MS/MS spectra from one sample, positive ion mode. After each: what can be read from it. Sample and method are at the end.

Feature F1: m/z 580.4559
264.122 | 100% <C14H18NO4+> / 190.123 | 26% <C12H16NO+> / 265.128 | 26% / 163.113 | 23% / 236.128 | 21% <C13H18NO3+> / 262.107 | 21% <C14H16NO4+> / 192.138 | 19% <C12H18NO+> / 220.096 | 15% <C12H14NO3+> / 218.118 | 11% <C13H16NO2+> / 107.048 | 10% <C7H7O+>
Annotation: Ion formula probably C34H62NO6+. This ion alone may not settle the call. (p = 0.60). It comes off at 533 s.

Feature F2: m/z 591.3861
591.385 | 100% <precursor> / 211.062 | 24% / 531.365 | 24% <C30H52NaO6+ (C2H4O2 lost)> / 479.261 | 23% <C24H40NaO8+ (C8H16 lost)> / 419.238 | 12% <C22H36NaO6+ (C10H20O2 lost)> / 193.052 | 10% / 212.062 | 9% / 533.377 | 9% <C30H54NaO6+ (C2H2O2 lost)> / 294.133 | 8% / 420.249 | 8%
Annotation: Likely formula C32H56O8 ([M+Na]+, ion C32H56NaO8+). Class: Carboxylic acids and derivatives. A better scan would help confirm this. (p = 0.83). It comes off at 527 s.

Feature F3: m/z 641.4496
477.318 | 100% / 641.448 | 35% <precursor> / 478.322 | 35% / 317.185 | 25% / 335.196 | 18% / 280.156 | 15% <C15H22NO4+> / 529.325 | 13% <C28H46N2NaO6+ (C8H16 lost)> / 442.295 | 13% / 234.151 | 11% / 322.164 | 11%
Annotation: Ion formula probably C36H62N2NaO6+. This ion alone may not settle the call. (p = 0.58). It comes off at 503 s.

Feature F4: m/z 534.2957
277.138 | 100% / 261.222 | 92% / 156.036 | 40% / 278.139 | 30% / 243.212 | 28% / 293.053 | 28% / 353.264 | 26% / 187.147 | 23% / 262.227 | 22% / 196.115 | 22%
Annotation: No formula scored well. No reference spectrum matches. It comes off at 337 s.

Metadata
Species: Capsicum annuum
MS platform: maXis
Sample: material: dry fruit; method: maXis QTOF, C18, positive mode
Title: 3D Nightshade MaXis
